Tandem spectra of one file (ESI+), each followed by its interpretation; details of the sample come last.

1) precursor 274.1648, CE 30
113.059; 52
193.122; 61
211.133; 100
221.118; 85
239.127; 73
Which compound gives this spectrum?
Tentative composition C13H24NO5+. The spectrum may be mixed. Eluted at 278 s.
Fragment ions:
  113.059 C6H9O2+ (loss of C7H15NO3)
  193.122 C12H17O2+ (loss of CH7NO3)
  211.133 C12H19O3+ (loss of CH5NO2)
  239.127 C13H19O4+ (loss of H2O + NH3)

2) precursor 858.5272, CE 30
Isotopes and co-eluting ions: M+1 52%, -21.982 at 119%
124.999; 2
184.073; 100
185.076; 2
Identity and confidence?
Tentative composition C46H78NNaO10P+. This ion alone may not settle the call. Eluted at 279 s.

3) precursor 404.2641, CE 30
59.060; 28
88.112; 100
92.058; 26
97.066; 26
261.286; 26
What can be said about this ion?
Tentative composition C20H38NO7+. This scan alone may not settle the call. The spectrum may be mixed. Eluted at 280 s.

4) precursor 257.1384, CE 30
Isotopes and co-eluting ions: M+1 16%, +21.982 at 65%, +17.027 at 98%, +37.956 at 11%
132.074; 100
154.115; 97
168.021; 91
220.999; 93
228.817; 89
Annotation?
Tentative composition C13H21O5+. This ion alone may not settle the call. Eluted at 279 s.

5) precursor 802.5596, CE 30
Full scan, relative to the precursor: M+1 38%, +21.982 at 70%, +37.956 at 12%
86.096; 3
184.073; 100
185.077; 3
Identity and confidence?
Tentative composition C43H81NO10P+. Eluted at 280 s.
Fragment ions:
  184.073 C5H15NO4P+

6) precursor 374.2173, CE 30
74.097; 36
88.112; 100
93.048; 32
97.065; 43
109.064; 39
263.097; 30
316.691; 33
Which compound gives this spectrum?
Tentative composition C18H32NO7+. This scan alone may not settle the call. The spectrum may be mixed. Eluted at 279 s.
Fragment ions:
  74.097 C4H12N+
  88.112 C5H14N+
  97.065 C6H9O+

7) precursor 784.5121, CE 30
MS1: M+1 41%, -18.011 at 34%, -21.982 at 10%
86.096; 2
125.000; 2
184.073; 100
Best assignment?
Tentatively the lipid PC 34:5;O2 (C42H74NO10P, [M+H]+). Eluted at 280 s.
Fragment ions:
  184.073 C5H15NO4P+

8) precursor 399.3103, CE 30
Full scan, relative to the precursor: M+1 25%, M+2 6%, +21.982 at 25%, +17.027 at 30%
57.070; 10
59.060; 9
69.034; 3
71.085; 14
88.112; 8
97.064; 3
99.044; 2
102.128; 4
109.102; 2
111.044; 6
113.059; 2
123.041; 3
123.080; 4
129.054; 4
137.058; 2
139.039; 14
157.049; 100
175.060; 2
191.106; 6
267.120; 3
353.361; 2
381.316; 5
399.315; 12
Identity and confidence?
Tentative composition C23H43O5+. Eluted at 279 s.
Fragment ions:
  57.070 C4H9+
  71.085 C5H11+
  111.044 C6H7O2+
  139.039 C7H7O3+
  157.049 C7H9O4+
  191.106 C12H15O2+

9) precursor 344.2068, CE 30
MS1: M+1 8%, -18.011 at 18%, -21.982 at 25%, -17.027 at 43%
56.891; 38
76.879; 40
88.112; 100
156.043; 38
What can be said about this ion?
Tentative composition C17H30NO6+. This scan alone may not settle the call. Eluted at 278 s.

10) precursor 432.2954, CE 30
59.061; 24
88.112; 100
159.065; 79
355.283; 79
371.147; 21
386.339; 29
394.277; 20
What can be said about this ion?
Tentative composition C22H42NO7+. This scan alone may not settle the call. The spectrum may be mixed. Eluted at 278 s.
Fragment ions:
  88.112 C5H14N+
  159.065 C7H11O4+
  355.283 C21H39O4+ (loss of CH3NO3)

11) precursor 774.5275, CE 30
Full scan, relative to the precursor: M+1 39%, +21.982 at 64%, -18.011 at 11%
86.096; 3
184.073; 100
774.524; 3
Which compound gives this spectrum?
Tentatively the lipid PS 35:2 (C41H76NO10P, [M+H]+). Eluted at 280 s.
Fragment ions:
  184.073 C5H15NO4P+
  774.524 C41H77NO10P+ (precursor)

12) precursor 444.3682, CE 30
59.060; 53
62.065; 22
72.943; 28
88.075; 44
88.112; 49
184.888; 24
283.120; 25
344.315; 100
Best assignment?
Low-mass fragments fit 88.112 C5H14N+, 88.075 C4H10NO+, 59.060 C2H7N2+. No formula scored well. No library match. The spectrum may be mixed. Eluted at 279 s.

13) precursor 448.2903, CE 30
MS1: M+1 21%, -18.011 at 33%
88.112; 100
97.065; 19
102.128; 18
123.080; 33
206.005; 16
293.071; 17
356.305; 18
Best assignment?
Formula candidates: C22H42NO8+ (77% of fragment height). Assuming C22H42NO8+: assigned ions: 123.080 C8H11O+, 97.065 C6H9O+. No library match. Eluted at 280 s.

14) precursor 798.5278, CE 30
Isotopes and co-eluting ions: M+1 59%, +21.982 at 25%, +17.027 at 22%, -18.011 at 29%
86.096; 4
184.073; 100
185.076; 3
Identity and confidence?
Ion C43H77NO10P+, likely [M+H]+ of C43H76NO10P; structure open. Eluted at 280 s.
Fragment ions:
  86.096 C5H12N+
  184.073 C5H15NO4P+
Candidates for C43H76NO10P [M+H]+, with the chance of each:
  0.15 CCCCCCCCCCCCCCC(=O)OCC(COP(=O)([O-])OCC[N+](C)(C)C)OC(=O)CCCC=CCC1C=CC(=O)C1C=CC(O)CCCCC
  0.07 CCCCCCCCCCCCCCC(=O)OC(COC(=O)CCCC=CCC1C=CC(=O)C1C=CC(O)CCCCC)COP(=O)([O-])OCC[N+](C)(C)C
  0.78 none of these

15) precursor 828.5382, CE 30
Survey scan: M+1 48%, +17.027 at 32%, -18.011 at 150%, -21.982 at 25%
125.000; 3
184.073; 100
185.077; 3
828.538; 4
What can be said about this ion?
Tentatively CCCCCC=CCC1C(=CC2OC2CCCC(=O)OC(COC(=O)CCCCCCCCCCCCCCC)COP(=O)([O-])OCC[N+](C)(C)C)C(=O)CC1O or a related isomer (C44H78NO11P, [M+H]+). Eluted at 280 s.
Fragment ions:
  184.073 C5H15NO4P+
  828.538 C44H79NO11P+ (precursor)
Candidates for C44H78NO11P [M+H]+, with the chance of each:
  0.41 CCCCCC=CCC1C(=CC2OC2CCCC(=O)OC(COC(=O)CCCCCCCCCCCCCCC)COP(=O)([O-])OCC[N+](C)(C)C)C(=O)CC1O
  0.03 CCCCCCC=CCCCCCCCC(=O)OCC(COP(=O)([O-])OCC[N+](C)(C)C)OC(=O)CCCC=CCC1C(=O)CC(O)C1C=CC(O)CCCCC
  0.56 none of these

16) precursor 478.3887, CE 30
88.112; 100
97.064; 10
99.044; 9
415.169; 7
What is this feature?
Tentative composition C29H52NO4+. The spectrum may be mixed. Eluted at 280 s.
Fragment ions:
  88.112 C5H14N+
  97.064 C6H9O+
  99.044 C5H7O2+

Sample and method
Mass spectrometer: Thermo Orbitrap ID-X Tribrid
Study design: Lipidomics of C. elegans comparing wild type, osm-8 null mutants and osm-8; ptr-23 double mutants grown under isotonic conditions. The study asks how skin-expressed osm-8 and ptr-23 alter lysosomal lipids such as BMP.
Run type: pooled QC
Method: positive mode lipidomics, C18
Run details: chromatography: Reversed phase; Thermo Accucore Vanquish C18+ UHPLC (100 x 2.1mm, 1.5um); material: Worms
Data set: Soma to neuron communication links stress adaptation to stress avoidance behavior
